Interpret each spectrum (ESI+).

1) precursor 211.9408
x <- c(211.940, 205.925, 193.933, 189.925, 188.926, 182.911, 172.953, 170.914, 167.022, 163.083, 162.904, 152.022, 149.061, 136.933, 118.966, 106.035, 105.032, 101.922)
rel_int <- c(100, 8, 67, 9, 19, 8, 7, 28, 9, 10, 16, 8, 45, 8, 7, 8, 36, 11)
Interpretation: Reads as inorganic or metal-containing ion. (p = 0.65). Elutes at 671 s.

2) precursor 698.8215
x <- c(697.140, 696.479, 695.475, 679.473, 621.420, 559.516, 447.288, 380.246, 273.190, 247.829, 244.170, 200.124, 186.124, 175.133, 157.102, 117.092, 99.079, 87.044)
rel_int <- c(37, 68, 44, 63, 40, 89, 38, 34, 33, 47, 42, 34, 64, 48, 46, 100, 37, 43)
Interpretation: Small ions: 157.102 C12H13+, 117.092 C6H13O2+, 87.044 C4H7O2+. Elutes at 632 s.

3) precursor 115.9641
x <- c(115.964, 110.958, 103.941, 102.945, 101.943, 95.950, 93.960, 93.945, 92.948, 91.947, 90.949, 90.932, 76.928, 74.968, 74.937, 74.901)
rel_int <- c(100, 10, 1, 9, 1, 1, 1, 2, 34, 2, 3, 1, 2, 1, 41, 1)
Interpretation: Reads as inorganic or metal-containing ion. (p = 0.80). Elutes at 666 s.

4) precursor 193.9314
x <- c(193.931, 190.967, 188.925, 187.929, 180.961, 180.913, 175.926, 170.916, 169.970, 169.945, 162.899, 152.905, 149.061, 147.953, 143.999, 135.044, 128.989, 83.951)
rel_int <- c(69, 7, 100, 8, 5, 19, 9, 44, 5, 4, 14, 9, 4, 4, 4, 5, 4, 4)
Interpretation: Reads as inorganic or metal-containing ion. (p = 0.80). Elutes at 675 s.

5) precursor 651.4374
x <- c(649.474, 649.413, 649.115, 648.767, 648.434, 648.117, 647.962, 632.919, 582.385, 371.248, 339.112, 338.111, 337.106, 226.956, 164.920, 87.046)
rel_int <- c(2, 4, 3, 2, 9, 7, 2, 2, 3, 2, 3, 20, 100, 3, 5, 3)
ion <- c(NA, NA, NA, NA, NA, NA, NA, NA, NA, NA, NA, NA, "C18H18NaO5+", NA, NA, NA)
Interpretation: Tentative composition C37H60N2NaO6+. This ion alone may not settle the call. (p = 0.58). Elutes at 645 s.

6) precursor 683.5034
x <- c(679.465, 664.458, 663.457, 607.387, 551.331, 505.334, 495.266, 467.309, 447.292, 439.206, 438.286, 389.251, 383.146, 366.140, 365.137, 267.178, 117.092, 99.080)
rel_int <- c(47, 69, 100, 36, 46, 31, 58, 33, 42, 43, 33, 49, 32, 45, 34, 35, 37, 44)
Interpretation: Small ions: 117.092 C6H13O2+. Elutes at 621 s.

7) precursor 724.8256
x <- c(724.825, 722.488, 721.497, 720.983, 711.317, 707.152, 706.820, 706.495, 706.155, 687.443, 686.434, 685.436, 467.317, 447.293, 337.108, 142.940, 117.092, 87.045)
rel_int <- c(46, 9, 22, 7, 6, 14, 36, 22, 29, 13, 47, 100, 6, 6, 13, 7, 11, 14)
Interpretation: Small ions: 117.092 C6H13O2+, 87.045 C4H7O2+. Elutes at 638 s.

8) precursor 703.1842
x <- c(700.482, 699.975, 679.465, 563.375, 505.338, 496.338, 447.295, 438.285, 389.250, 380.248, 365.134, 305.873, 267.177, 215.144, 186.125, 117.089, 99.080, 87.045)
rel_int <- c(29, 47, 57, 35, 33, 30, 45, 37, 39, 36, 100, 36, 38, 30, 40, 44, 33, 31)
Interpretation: Small ions: 87.045 C4H7O2+. Elutes at 635 s.

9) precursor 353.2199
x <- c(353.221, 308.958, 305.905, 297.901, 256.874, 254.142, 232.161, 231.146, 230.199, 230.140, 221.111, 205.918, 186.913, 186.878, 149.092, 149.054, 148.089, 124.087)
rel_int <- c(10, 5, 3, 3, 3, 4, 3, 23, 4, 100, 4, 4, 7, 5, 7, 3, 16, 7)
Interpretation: Formula candidates: C17H29N4O4+ (score 0.53, explains 53%). Top candidate: [M+H]+ of C17H28N4O4. Assuming C17H29N4O4+: fragment formulas: 230.140 C11H20NO4+, 124.087 C6H10N3+. Elutes at 664 s.

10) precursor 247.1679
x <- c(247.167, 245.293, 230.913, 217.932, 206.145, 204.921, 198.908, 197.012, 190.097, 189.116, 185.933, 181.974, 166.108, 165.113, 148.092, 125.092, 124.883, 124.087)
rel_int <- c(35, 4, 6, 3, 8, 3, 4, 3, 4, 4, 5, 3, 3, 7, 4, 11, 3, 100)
ion <- c("C12H19N6+ precursor", NA, NA, NA, NA, NA, NA, NA, NA, NA, NA, NA, NA, "C8H13N4+", NA, NA, NA, "C6H10N3+")
Interpretation: The ion is C12H19N6+. A better scan would help confirm this. (p = 0.97). Elutes at 664 s.

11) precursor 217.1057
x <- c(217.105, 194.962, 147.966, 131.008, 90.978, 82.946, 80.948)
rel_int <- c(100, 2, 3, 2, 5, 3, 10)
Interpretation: Reads as inorganic or metal-containing ion. (p = 0.80). Elutes at 658 s.

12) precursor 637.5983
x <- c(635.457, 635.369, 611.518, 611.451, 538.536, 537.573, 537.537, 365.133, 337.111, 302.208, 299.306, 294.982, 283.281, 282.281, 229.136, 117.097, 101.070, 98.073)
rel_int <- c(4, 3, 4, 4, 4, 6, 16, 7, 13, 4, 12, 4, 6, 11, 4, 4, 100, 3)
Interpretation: Reads as inorganic or metal-containing ion. A better scan would help confirm this. (p = 0.68). Elutes at 630 s.

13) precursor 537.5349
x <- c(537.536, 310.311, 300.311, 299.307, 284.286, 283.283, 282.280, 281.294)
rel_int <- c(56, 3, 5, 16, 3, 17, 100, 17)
ion <- c("C34H69N2O2+ precursor", NA, NA, "C18H39N2O+", NA, NA, "C18H36NO+", "C18H37N2+")
Interpretation: Tentatively N-[2-(hexadecanoylamino)ethyl]hexadecanamide, CCCCCCCCCCCCCCCC(=O)NCCNC(=O)CCCCCCCCCCCCCCC or a related isomer (C34H68N2O2, [M+H]+). Class: Fatty Acyls. (p = 0.68). Elutes at 627 s.
Candidates for C34H68N2O2 [M+H]+, with the chance of each: N-[2-(hexadecanoylamino)ethyl]hexadecanamide, CCCCCCCCCCCCCCCC(=O)NCCNC(=O)CCCCCCCCCCCCCCC: 0.68; other: 0.32

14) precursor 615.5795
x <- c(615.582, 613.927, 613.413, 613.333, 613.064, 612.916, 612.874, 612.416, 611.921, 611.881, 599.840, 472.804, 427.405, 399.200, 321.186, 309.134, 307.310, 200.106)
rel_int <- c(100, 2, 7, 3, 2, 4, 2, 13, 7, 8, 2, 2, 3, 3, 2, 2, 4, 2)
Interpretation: Tentative composition C38H76N2NaO2+. This ion alone may not settle the call. Elutes at 649 s.

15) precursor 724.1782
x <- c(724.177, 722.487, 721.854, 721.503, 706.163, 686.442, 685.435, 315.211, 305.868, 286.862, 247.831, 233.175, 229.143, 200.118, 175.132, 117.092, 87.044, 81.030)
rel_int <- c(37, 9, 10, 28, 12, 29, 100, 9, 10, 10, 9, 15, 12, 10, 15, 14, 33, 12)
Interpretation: Small ions: 117.092 C6H13O2+, 87.044 C4H7O2+. Elutes at 647 s.

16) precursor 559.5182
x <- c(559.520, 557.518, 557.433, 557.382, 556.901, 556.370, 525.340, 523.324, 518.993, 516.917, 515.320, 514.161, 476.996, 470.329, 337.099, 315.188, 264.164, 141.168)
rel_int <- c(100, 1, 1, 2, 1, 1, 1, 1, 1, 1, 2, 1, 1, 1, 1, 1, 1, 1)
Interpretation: The ion is C34H68N2NaO2+. This ion alone may not settle the call. Elutes at 626 s.

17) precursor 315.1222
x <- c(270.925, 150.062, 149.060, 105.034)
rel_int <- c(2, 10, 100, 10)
ion <- c(NA, NA, "C9H9O2+", "C7H5O+")
Interpretation: [M+H]+ of C18H18O5; probably Diethylene glycol dibenzoate, O=C(OCCOCCOC(=O)c1ccccc1)c1ccccc1 or a near isomer. (p = 0.89). Elutes at 674 s.
Candidates for C18H18O5 [M+H]+, with the chance of each: Diethylene glycol dibenzoate, O=C(OCCOCCOC(=O)c1ccccc1)c1ccccc1: 0.42; other: 0.58

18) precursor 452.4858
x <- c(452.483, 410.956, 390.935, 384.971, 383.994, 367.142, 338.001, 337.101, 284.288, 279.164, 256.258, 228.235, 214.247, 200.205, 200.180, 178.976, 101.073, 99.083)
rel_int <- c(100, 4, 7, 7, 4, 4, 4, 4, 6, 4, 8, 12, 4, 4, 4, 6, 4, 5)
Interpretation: Tentative composition C30H62NO+. A better scan would help confirm this. Elutes at 638 s.

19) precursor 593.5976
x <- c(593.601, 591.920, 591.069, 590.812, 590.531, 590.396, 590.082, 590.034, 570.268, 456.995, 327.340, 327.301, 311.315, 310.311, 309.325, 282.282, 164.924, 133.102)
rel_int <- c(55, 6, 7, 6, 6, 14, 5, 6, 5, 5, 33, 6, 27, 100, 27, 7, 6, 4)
ion <- c("C38H77N2O2+ precursor", NA, NA, NA, NA, NA, NA, NA, NA, NA, "C20H43N2O+", "C19H39N2O2+", NA, "C20H40NO+", NA, "C18H36NO+", NA, "C10H13+")
Interpretation: Tentatively CCCCCCCCCCCCCCCCCC(=O)NCCNC(=O)CCCCCCCCCCCCCCCCC or a related isomer (C38H76N2O2, [M+H]+). Class: Fatty Acyls. (p = 0.68). Elutes at 652 s.
Candidates for C38H76N2O2 [M+H]+, with the chance of each: CCCCCCCCCCCCCCCCCC(=O)NCCNC(=O)CCCCCCCCCCCCCCCCC: 0.68; other: 0.32

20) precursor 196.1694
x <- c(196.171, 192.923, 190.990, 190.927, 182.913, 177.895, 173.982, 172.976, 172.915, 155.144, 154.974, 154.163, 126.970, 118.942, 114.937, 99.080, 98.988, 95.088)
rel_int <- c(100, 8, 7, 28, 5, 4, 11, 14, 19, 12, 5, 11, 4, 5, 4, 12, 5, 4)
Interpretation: Tentative composition C12H22NO+. Elutes at 664 s.

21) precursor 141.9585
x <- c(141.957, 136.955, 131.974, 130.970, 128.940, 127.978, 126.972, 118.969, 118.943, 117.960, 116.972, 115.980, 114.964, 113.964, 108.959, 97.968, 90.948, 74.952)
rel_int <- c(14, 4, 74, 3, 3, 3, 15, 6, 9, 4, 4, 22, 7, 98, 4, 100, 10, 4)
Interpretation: Reads as inorganic or metal-containing ion. (p = 0.80). Elutes at 673 s.

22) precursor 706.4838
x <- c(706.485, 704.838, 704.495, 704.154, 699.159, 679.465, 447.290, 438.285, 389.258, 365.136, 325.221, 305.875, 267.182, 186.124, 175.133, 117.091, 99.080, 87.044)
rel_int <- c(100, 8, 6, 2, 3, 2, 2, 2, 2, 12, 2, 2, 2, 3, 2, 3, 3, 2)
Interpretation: Small ions: 87.044 C4H7O2+. Elutes at 635 s.

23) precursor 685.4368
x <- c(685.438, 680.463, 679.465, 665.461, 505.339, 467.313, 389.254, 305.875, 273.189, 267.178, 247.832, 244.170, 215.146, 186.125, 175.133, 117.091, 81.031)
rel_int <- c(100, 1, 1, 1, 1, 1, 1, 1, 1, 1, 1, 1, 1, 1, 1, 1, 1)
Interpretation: Tentative composition C42H63NaO4P+. This ion alone may not settle the call. Elutes at 618 s.

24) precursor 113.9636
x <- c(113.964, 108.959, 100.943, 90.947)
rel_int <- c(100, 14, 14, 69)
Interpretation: Reads as inorganic or metal-containing ion. (p = 0.80). Elutes at 670 s.

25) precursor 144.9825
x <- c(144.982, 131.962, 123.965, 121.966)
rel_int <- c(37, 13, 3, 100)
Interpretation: Reads as inorganic or metal-containing ion. (p = 0.80). Elutes at 662 s.

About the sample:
Organism or sample type: Homo sapiens
MS platform: maXis
Material: feces
Data set: Danone fermentation study
